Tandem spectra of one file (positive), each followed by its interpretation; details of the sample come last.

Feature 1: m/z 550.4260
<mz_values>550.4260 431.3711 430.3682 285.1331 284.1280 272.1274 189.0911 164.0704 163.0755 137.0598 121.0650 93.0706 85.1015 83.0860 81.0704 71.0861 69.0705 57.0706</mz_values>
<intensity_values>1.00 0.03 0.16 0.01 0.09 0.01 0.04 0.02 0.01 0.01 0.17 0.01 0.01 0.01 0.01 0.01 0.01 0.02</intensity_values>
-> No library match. No confident formula. Low-mass fragments fit 121.0650 C8H9O+, 93.0706 C7H9+, 85.1015 C6H13+, 83.0860 C6H11+, 81.0704 C6H9+, 71.0861 C5H11+, 69.0705 C5H9+, 57.0706 C4H9+. Retention 8.0 min.

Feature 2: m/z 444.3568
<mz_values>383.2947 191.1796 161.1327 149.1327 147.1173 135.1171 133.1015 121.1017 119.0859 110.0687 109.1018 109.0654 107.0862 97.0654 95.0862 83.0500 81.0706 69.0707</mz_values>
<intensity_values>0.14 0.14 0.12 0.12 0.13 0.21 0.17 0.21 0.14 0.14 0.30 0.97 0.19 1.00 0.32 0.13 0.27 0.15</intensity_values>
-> Tentative composition C29H47O3+. What was isolated is the M+1 isotope of that ion. (p = 0.75). Retention 7.8 min.

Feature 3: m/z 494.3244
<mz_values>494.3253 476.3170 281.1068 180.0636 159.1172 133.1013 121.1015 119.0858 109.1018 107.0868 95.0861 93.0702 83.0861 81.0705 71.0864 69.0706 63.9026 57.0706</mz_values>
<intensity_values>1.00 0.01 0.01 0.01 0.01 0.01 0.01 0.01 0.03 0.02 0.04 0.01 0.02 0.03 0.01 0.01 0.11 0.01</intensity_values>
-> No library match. No confident formula. Low-mass fragments fit 159.1172 C12H15+, 133.1013 C10H13+, 119.0858 C9H11+, 109.1018 C8H13+, 95.0861 C7H11+, 93.0702 C7H9+, 83.0861 C6H11+, 81.0705 C6H9+, 69.0706 C5H9+, 57.0706 C4H9+. Retention 7.8 min.

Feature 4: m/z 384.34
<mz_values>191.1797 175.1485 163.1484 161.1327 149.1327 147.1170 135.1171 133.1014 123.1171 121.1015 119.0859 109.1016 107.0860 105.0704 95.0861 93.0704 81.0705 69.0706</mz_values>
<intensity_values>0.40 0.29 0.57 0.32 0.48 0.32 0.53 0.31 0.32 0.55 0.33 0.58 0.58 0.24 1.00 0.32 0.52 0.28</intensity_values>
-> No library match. No confident formula. Low-mass fragments fit 163.1484 C12H19+, 161.1327 C12H17+, 149.1327 C11H17+, 147.1170 C11H15+, 135.1171 C10H15+, 133.1014 C10H13+, 123.1171 C9H15+, 119.0859 C9H11+, 109.1016 C8H13+, 107.0860 C8H11+, 105.0704 C8H9+, 95.0861 C7H11+, 93.0704 C7H9+, 81.0705 C6H9+, 69.0706 C5H9+. Retention 7.5 min.

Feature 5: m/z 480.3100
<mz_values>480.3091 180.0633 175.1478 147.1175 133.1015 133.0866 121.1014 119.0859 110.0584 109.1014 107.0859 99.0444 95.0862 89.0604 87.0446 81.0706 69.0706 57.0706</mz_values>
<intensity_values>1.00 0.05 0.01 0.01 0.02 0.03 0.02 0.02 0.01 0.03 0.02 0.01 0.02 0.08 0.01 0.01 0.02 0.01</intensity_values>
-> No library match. No confident formula. Low-mass fragments fit 147.1175 C11H15+, 133.1015 C10H13+, 133.0866 C6H13O3+, 119.0859 C9H11+, 109.1014 C8H13+, 107.0859 C8H11+, 99.0444 C5H7O2+, 95.0862 C7H11+, 89.0604 C4H9O2+, 87.0446 C4H7O2+, 81.0706 C6H9+, 69.0706 C5H9+, 57.0706 C4H9+. Possible markers: 133.0866 (polyethylene glycol unit), 89.0604 (polyethylene glycol unit). Retention 7.7 min.

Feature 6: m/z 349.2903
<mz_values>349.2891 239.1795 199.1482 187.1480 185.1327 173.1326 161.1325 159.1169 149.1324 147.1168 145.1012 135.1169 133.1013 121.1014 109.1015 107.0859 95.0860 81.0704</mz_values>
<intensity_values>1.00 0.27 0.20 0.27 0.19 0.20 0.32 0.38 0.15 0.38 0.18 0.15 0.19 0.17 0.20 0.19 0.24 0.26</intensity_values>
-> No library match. No confident formula. Low-mass fragments fit 173.1326 C13H17+, 161.1325 C12H17+, 159.1169 C12H15+, 149.1324 C11H17+, 147.1168 C11H15+, 145.1012 C11H13+, 135.1169 C10H15+, 133.1013 C10H13+, 109.1015 C8H13+, 107.0859 C8H11+, 95.0860 C7H11+, 81.0704 C6H9+. Retention 7.7 min.

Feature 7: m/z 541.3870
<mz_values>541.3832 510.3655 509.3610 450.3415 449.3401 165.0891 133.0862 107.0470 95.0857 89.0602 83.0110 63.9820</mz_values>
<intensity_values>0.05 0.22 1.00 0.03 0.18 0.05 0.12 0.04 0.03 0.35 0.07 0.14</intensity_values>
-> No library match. No confident formula. Low-mass fragments fit 133.0862 C6H13O3+, 89.0602 C4H9O2+. Possible markers: 89.0602 (polyethylene glycol unit). Retention 7.5 min.

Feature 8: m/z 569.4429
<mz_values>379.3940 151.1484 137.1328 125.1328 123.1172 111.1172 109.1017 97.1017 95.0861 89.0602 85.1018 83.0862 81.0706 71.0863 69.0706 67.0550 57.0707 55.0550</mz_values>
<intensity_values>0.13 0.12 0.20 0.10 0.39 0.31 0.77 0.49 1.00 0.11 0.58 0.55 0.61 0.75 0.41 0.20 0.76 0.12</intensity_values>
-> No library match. No confident formula. Low-mass fragments fit 151.1484 C11H19+, 137.1328 C10H17+, 125.1328 C9H17+, 123.1172 C9H15+, 111.1172 C8H15+, 109.1017 C8H13+, 97.1017 C7H13+, 95.0861 C7H11+, 89.0602 C4H9O2+, 85.1018 C6H13+, 83.0862 C6H11+, 81.0706 C6H9+, 71.0863 C5H11+, 69.0706 C5H9+, 67.0550 C5H7+, 55.0550 C4H7+. Retention 7.8 min.

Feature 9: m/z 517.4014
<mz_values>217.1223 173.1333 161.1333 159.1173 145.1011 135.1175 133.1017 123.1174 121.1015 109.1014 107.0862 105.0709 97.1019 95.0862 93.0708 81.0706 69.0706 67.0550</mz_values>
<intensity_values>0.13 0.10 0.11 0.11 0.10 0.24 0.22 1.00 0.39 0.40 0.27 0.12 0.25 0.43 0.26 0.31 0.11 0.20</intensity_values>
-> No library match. No confident formula. Low-mass fragments fit 173.1333 C13H17+, 161.1333 C12H17+, 159.1173 C12H15+, 145.1011 C11H13+, 135.1175 C10H15+, 133.1017 C10H13+, 123.1174 C9H15+, 109.1014 C8H13+, 107.0862 C8H11+, 97.1019 C7H13+, 95.0862 C7H11+, 81.0706 C6H9+, 69.0706 C5H9+, 67.0550 C5H7+. Retention 7.7 min.

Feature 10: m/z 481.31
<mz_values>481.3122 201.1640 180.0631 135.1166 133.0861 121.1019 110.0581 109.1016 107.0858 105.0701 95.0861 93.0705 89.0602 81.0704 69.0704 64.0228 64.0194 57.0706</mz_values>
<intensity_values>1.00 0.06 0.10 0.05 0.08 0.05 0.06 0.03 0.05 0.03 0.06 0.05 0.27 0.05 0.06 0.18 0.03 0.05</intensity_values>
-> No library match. No confident formula. Low-mass fragments fit 135.1166 C10H15+, 133.0861 C6H13O3+, 109.1016 C8H13+, 107.0858 C8H11+, 105.0701 C8H9+, 95.0861 C7H11+, 93.0705 C7H9+, 89.0602 C4H9O2+, 81.0704 C6H9+, 69.0704 C5H9+, 57.0706 C4H9+. Possible markers: 133.0861 (polyethylene glycol unit), 89.0602 (polyethylene glycol unit). Retention 7.6 min.

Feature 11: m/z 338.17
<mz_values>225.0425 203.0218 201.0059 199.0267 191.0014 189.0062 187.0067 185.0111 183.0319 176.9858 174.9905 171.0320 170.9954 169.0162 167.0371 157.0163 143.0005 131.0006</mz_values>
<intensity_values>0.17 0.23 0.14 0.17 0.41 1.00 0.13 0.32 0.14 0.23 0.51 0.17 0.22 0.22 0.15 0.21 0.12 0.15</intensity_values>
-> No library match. No confident formula. Retention 7.4 min.

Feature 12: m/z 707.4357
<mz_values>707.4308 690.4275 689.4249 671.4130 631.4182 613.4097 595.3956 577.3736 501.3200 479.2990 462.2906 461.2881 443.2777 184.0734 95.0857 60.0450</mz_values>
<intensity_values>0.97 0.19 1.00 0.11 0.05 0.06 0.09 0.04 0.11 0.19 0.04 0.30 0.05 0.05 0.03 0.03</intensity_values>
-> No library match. No confident formula. Retention 8.1 min.

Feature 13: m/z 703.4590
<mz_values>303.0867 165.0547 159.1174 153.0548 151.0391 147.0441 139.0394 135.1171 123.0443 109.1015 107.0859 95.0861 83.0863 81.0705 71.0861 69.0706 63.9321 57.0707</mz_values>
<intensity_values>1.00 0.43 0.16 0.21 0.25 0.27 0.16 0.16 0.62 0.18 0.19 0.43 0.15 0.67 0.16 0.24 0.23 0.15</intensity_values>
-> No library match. No confident formula. Low-mass fragments fit 159.1174 C12H15+, 153.0548 C8H9O3+, 139.0394 C7H7O3+, 135.1171 C10H15+, 123.0443 C7H7O2+, 109.1015 C8H13+, 107.0859 C8H11+, 95.0861 C7H11+, 83.0863 C6H11+, 81.0705 C6H9+, 71.0861 C5H11+, 69.0706 C5H9+, 57.0707 C4H9+. Retention 7.6 min.

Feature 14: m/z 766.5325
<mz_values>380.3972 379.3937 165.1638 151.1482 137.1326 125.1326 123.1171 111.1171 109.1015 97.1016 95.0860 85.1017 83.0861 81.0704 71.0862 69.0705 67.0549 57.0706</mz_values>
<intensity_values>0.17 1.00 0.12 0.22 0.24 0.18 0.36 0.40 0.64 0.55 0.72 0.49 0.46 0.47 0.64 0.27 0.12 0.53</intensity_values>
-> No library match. No confident formula. Low-mass fragments fit 165.1638 C12H21+, 151.1482 C11H19+, 137.1326 C10H17+, 125.1326 C9H17+, 123.1171 C9H15+, 111.1171 C8H15+, 109.1015 C8H13+, 97.1016 C7H13+, 95.0860 C7H11+, 85.1017 C6H13+, 83.0861 C6H11+, 81.0704 C6H9+, 71.0862 C5H11+, 69.0705 C5H9+, 67.0549 C5H7+, 57.0706 C4H9+. Retention 7.8 min.

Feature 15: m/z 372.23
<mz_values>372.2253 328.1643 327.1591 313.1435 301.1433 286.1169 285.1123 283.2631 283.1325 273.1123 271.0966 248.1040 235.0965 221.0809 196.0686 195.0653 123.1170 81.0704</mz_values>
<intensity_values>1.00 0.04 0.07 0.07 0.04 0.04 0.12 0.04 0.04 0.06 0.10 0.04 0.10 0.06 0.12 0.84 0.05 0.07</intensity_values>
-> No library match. No confident formula. Low-mass fragments fit 123.1170 C9H15+, 81.0704 C6H9+. Retention 8.3 min.

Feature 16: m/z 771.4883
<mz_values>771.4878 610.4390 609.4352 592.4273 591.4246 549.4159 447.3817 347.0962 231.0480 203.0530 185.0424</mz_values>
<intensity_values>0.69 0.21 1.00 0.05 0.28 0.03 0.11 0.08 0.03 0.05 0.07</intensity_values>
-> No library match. No confident formula. Retention 7.8 min.

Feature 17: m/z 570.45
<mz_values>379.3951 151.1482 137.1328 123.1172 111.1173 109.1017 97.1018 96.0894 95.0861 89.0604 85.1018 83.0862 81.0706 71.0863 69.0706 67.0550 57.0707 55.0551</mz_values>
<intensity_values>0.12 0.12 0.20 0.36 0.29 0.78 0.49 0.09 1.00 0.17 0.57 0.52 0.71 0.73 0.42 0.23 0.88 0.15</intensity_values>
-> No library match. No confident formula. Low-mass fragments fit 151.1482 C11H19+, 137.1328 C10H17+, 123.1172 C9H15+, 111.1173 C8H15+, 109.1017 C8H13+, 97.1018 C7H13+, 95.0861 C7H11+, 89.0604 C4H9O2+, 85.1018 C6H13+, 83.0862 C6H11+, 81.0706 C6H9+, 71.0863 C5H11+, 69.0706 C5H9+, 67.0550 C5H7+. Possible markers: 89.0604 (polyethylene glycol unit). Retention 7.8 min.

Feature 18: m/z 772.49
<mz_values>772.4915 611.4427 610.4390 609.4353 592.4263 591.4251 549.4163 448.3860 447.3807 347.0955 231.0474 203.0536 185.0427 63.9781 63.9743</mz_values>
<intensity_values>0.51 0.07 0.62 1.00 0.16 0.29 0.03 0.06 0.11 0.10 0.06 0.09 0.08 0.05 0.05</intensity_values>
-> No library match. No confident formula. Retention 7.8 min.

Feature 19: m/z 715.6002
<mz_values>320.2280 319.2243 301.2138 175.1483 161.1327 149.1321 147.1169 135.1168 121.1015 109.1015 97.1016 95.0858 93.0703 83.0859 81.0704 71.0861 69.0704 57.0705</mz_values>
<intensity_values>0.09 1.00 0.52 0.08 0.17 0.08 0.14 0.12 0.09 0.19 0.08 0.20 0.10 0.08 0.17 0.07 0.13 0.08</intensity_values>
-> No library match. No confident formula. Low-mass fragments fit 161.1327 C12H17+, 149.1321 C11H17+, 147.1169 C11H15+, 135.1168 C10H15+, 109.1015 C8H13+, 97.1016 C7H13+, 95.0858 C7H11+, 93.0703 C7H9+, 83.0859 C6H11+, 81.0704 C6H9+, 71.0861 C5H11+, 69.0704 C5H9+, 57.0705 C4H9+. Retention 8.3 min.

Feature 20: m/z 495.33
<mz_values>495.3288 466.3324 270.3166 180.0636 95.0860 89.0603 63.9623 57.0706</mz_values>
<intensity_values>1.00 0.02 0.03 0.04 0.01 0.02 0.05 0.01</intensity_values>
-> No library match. No confident formula. Low-mass fragments fit 95.0860 C7H11+, 89.0603 C4H9O2+, 57.0706 C4H9+. Possible markers: 89.0603 (polyethylene glycol unit). Retention 7.9 min.

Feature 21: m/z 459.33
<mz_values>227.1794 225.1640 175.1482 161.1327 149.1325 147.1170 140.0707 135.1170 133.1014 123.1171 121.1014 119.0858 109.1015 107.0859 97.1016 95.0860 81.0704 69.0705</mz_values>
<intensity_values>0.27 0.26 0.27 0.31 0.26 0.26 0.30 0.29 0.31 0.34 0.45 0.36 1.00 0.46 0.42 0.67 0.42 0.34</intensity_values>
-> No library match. No confident formula. Low-mass fragments fit 161.1327 C12H17+, 149.1325 C11H17+, 147.1170 C11H15+, 140.0707 C7H10NO2+, 135.1170 C10H15+, 133.1014 C10H13+, 123.1171 C9H15+, 119.0858 C9H11+, 109.1015 C8H13+, 107.0859 C8H11+, 97.1016 C7H13+, 95.0860 C7H11+, 81.0704 C6H9+, 69.0705 C5H9+. Retention 7.7 min.

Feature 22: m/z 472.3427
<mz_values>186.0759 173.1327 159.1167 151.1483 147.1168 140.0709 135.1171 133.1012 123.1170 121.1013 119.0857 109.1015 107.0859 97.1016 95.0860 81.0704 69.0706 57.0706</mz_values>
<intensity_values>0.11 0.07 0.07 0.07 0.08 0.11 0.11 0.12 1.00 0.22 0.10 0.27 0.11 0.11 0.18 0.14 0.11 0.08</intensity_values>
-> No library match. No confident formula. Low-mass fragments fit 173.1327 C13H17+, 159.1167 C12H15+, 151.1483 C11H19+, 147.1168 C11H15+, 140.0709 C7H10NO2+, 135.1171 C10H15+, 133.1012 C10H13+, 123.1170 C9H15+, 119.0857 C9H11+, 109.1015 C8H13+, 107.0859 C8H11+, 97.1016 C7H13+, 95.0860 C7H11+, 81.0704 C6H9+, 69.0706 C5H9+, 57.0706 C4H9+. Retention 7.6 min.

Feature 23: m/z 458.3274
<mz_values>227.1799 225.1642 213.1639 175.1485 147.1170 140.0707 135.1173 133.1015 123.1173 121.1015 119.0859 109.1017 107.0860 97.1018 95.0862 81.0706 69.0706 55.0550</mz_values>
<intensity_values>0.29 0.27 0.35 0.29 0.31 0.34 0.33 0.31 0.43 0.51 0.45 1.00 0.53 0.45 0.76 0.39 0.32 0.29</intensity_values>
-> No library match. No confident formula. Low-mass fragments fit 147.1170 C11H15+, 140.0707 C7H10NO2+, 135.1173 C10H15+, 133.1015 C10H13+, 123.1173 C9H15+, 119.0859 C9H11+, 109.1017 C8H13+, 107.0860 C8H11+, 97.1018 C7H13+, 95.0862 C7H11+, 81.0706 C6H9+, 69.0706 C5H9+, 55.0550 C4H7+. Retention 7.7 min.

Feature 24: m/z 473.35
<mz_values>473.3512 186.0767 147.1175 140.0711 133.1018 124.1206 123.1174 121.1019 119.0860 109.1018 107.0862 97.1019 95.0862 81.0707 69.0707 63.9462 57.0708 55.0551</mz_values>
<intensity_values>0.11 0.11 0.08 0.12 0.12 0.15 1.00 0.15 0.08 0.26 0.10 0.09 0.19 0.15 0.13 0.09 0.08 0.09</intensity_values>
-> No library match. No confident formula. Low-mass fragments fit 147.1175 C11H15+, 140.0711 C7H10NO2+, 133.1018 C10H13+, 123.1174 C9H15+, 119.0860 C9H11+, 109.1018 C8H13+, 107.0862 C8H11+, 97.1019 C7H13+, 95.0862 C7H11+, 81.0707 C6H9+. Retention 7.9 min.

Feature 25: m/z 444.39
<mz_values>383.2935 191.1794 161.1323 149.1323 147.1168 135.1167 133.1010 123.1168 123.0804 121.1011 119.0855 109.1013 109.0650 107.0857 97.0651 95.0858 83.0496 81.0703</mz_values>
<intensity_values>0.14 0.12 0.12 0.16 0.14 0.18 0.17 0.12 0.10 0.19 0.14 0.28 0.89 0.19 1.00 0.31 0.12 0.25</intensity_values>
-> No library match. No confident formula. Low-mass fragments fit 161.1323 C12H17+, 149.1323 C11H17+, 147.1168 C11H15+, 135.1167 C10H15+, 133.1010 C10H13+, 123.1168 C9H15+, 123.0804 C8H11O+, 119.0855 C9H11+, 109.1013 C8H13+, 109.0650 C7H9O+, 107.0857 C8H11+, 97.0651 C6H9O+, 95.0858 C7H11+, 83.0496 C5H7O+, 81.0703 C6H9+. Retention 7.8 min.

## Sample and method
Sample origin: Euphorbiaceae
MS platform: Q-Exactive Plus
Preparation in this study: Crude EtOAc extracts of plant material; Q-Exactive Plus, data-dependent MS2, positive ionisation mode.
Extract: ethyl acetate
Method: Q-Exactive Plus, ddMS2, positive mode
Material: plant crude extract
Setting: New Caledonia
Study: New Caledonian Euphorbiaceae part1
Tags: euphorbiaceae, new-caledonia
MassIVE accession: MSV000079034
